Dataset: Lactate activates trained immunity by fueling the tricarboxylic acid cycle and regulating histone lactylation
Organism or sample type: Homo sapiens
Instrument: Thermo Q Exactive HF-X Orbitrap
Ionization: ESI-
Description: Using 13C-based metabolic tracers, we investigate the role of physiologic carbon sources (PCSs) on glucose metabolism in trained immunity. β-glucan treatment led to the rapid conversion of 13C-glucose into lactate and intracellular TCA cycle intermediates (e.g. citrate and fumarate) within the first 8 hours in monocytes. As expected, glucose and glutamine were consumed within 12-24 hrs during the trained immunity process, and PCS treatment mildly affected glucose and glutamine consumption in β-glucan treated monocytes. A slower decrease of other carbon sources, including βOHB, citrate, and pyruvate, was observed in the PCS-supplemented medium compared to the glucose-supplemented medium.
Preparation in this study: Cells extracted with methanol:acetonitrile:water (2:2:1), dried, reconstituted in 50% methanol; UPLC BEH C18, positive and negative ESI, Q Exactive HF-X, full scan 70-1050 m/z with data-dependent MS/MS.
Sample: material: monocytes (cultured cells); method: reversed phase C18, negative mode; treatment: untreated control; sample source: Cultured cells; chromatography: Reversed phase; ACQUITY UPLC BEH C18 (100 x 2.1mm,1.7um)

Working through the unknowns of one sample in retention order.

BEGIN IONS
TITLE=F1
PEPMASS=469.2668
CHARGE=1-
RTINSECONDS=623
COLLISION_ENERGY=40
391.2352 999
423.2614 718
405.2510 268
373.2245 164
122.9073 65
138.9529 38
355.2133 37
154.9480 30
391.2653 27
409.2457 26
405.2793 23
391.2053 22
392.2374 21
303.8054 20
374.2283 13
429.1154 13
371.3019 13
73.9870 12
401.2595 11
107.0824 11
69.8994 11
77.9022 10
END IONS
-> Losses from the precursor: CH2O2 to 423.2614, CH2O2 + H2O to 405.2510. No confident formula. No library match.

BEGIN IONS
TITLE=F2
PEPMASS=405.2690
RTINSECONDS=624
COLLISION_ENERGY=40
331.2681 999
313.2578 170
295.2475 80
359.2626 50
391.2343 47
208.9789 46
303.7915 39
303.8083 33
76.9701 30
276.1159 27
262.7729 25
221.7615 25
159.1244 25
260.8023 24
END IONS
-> Losses from the precursor: C2H2O3 to 331.2681. Formula candidates: C21H41O5S- (score 0.62, explains 57%). Under C21H41O5S-: assigned ions: 359.2626 C20H39O3S-, 331.2681 C19H39O2S-, 313.2578 C19H37OS-, 295.2475 C19H35S-. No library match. The spectrum may be mixed.

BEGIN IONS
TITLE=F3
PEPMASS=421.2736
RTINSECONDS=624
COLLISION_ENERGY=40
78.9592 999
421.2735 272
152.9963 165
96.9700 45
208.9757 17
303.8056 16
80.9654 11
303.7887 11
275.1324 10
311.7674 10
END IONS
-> Ion C21H42O6P-, likely [M-H]- of C21H43O6P; structure open.
Chance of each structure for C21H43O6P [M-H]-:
  28% 1-O-octadecylglycerone 3-phosphate, CCCCCCCCCCCCCCCCCCOCC(=O)COP(=O)(O)O
  3% 2,3-dihydroxypropyl [(Z)-octadec-9-enyl] hydrogen phosphate, CCCCCCCCC=CCCCCCCCCOP(=O)(O)OCC(O)CO
  69% not listed
Peak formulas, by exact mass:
  m/z 421.2735 precursor
  m/z 152.9963 C3H6O5P-
  m/z 96.9700 H2O4P-
  m/z 78.9592 O3P-

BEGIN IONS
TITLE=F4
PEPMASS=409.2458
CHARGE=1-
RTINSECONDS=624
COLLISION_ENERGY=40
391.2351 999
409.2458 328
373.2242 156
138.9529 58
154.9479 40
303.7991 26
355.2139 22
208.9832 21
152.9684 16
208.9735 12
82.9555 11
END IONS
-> Losses from the precursor: H2O to 391.2351, 2 H2O to 373.2242. Formula candidates: C19H37O9- (score 0.76, explains 63%); C20H33N4O5- (score 0.14, explains 59%); C20H41O4S2- (score 0.10, explains 84%). The first would be C19H38O9 as [M-H]-. Under C19H37O9-: peaks explained: 391.2351 C19H35O8-, 373.2242 C19H33O7-. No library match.

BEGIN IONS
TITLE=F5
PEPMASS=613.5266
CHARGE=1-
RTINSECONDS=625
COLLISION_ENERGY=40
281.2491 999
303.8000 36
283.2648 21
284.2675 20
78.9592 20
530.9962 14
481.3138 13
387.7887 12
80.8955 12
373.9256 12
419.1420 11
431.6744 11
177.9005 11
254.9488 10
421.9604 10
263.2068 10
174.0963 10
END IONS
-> Formula candidates: C34H69N4O5- (score 0.09, explains 40%). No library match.

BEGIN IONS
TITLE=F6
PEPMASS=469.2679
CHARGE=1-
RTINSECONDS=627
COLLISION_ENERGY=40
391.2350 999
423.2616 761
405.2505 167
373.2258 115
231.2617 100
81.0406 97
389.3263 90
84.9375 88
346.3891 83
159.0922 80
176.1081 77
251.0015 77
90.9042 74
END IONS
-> Losses from the precursor: CH2O2 to 423.2616, CH2O2 + H2O to 405.2505. Formula candidates: C22H37N4O7- (score 0.27, explains 55%). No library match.

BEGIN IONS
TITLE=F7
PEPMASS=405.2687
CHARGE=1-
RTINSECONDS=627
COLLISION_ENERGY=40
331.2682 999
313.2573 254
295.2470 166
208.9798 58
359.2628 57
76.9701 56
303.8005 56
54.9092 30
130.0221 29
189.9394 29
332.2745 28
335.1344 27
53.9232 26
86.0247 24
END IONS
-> Losses from the precursor: C2H2O3 to 331.2682. Formula candidates: C21H41O5S- (score 0.69, explains 59%). Under C21H41O5S-: fragment formulas: 359.2628 C20H39O3S-, 331.2682 C19H39O2S-, 313.2573 C19H37OS-, 295.2470 C19H35S-, 76.9701 CHO2S-. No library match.

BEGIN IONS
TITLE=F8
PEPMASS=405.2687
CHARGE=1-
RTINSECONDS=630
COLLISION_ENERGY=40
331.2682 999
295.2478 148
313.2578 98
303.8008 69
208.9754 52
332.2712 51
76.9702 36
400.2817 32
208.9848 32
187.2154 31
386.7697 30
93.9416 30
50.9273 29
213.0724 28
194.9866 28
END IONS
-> Losses from the precursor: C2H2O3 to 331.2682. Formula candidates: C21H41O5S- (score 0.47, explains 47%). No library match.

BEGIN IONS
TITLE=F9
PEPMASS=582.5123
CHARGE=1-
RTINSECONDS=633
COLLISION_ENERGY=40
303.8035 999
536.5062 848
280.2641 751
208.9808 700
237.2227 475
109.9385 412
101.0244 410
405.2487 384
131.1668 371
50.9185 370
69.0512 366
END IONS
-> Composition C35H68NO5-; not identified further. Some main peaks are unassigned, so the spectrum may be mixed.

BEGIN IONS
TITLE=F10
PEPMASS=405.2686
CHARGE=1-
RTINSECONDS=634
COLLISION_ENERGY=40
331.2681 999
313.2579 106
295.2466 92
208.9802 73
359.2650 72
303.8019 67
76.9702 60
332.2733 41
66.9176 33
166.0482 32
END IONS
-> Losses from the precursor: C2H2O3 to 331.2681. Formula candidates: C21H41O5S- (score 0.69, explains 66%). Under C21H41O5S-: fragment formulas: 359.2650 C20H39O3S-, 331.2681 C19H39O2S-, 313.2579 C19H37OS-, 295.2466 C19H35S-, 76.9702 CHO2S-. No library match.

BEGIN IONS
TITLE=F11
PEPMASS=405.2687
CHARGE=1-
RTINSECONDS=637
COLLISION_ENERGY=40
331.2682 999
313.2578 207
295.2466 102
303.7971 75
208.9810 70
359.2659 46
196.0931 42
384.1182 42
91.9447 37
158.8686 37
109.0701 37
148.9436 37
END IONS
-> Losses from the precursor: C2H2O3 to 331.2682. Formula candidates: C21H41O5S- (score 0.45, explains 53%). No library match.

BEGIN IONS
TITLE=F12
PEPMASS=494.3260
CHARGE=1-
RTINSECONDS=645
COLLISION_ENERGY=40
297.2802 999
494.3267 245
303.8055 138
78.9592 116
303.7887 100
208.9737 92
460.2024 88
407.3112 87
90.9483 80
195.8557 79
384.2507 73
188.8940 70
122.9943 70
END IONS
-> Tentative composition C24H49NO7P-.
Peak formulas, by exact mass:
  m/z 494.3267 precursor
  m/z 297.2802 C19H37O2-
  m/z 78.9592 O3P-

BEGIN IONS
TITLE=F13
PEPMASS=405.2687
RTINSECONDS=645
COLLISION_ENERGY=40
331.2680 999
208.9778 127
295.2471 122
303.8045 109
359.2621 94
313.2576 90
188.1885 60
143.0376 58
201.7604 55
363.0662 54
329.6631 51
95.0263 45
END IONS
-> Losses from the precursor: C2H2O3 to 331.2680. Formula candidates: C21H41O5S- (score 0.47, explains 49%). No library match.

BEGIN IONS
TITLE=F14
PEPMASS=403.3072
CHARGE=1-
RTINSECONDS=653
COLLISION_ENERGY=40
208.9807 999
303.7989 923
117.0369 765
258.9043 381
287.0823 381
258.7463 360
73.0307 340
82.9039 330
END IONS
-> Tentative composition C22H43O6-. Some main peaks are unassigned, so the spectrum may be mixed.

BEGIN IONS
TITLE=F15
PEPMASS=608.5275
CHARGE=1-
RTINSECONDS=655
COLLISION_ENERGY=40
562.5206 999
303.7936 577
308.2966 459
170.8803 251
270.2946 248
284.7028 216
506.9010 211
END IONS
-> Tentative composition C37H70NO5-.
Peak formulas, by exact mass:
  m/z 562.5206 C36H68NO3- loss of CH2O2
  m/z 308.2966 C20H38NO-

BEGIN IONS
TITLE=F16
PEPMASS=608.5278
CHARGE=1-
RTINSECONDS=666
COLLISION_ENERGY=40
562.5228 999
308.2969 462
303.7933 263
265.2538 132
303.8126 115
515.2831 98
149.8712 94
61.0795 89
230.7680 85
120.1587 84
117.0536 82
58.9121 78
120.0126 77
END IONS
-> Tentative composition C37H70NO5-.
Peak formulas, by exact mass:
  m/z 562.5228 C36H68NO3- loss of CH2O2
  m/z 308.2969 C20H38NO-
  m/z 265.2538 C18H33O-

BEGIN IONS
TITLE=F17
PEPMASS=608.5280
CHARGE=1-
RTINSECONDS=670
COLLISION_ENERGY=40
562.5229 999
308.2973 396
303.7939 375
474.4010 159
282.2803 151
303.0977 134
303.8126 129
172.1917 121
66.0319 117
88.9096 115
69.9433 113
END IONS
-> Tentative composition C37H70NO5-.
Peak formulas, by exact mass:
  m/z 562.5229 C36H68NO3- loss of CH2O2
  m/z 308.2973 C20H38NO-
  m/z 282.2803 C18H36NO-

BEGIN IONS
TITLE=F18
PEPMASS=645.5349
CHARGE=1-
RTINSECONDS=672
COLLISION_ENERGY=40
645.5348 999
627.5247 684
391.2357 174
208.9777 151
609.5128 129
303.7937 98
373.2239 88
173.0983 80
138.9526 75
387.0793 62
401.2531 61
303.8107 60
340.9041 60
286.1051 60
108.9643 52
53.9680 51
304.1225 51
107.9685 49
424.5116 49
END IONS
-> Reads as inorganic or metal-containing ion.

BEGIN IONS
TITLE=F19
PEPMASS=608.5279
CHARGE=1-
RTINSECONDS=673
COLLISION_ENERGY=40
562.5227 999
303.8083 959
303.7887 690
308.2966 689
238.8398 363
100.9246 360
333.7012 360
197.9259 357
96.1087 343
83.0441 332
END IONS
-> Composition C37H70NO5-; not identified further. Some main peaks are unassigned, so the spectrum may be mixed.

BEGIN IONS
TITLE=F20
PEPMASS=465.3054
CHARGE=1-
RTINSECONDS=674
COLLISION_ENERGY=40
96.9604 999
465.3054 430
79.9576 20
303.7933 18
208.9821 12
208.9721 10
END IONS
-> [M-H]- of C27H46O4S; probably cholesterol sulfate, CC(C)CCCC(C)C1CCC2C3CC=C4CC(OS(=O)(=O)O)CCC4(C)C3CCC12C or a near isomer. Likely class: Steroids and steroid derivatives.
Chance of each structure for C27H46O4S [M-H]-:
  38% cholesterol sulfate, CC(C)CCCC(C)C1CCC2C3CC=C4CC(OS(=O)(=O)O)CCC4(C)C3CCC12C
  11% CC(CCC(C)(C)C)C1CCC2C3CC=C4CC(OS(=O)(=O)O)CCC4(C)C3CCC12C
  8% CC(C)CCCC(C)C1CCC2C3CC=C4C(OS(=O)(=O)O)CCCC4(C)C3CCC12C
  4% CC(C)CCCC(C)C1CCC2C3CC=C4CCCC(OS(=O)(=O)O)C4(C)C3CCC12C
  4% CC(C)CCCC(C)C1CC2C3CC=C4CC(OS(=O)(=O)O)CCC4(C)C3CCC2(C)C1
  35% not listed
Peak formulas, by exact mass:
  m/z 465.3054 precursor
  m/z 96.9604 HO4S-

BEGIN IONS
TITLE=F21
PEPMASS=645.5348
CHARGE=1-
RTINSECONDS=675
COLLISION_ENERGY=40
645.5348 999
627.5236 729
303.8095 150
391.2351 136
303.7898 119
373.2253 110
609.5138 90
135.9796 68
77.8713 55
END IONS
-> Reads as inorganic or metal-containing ion.

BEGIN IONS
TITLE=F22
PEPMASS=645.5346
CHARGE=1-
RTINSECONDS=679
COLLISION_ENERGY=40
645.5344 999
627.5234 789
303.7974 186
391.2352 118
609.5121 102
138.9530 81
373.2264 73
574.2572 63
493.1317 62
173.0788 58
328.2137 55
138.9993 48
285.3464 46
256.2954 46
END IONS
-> Reads as inorganic or metal-containing ion.
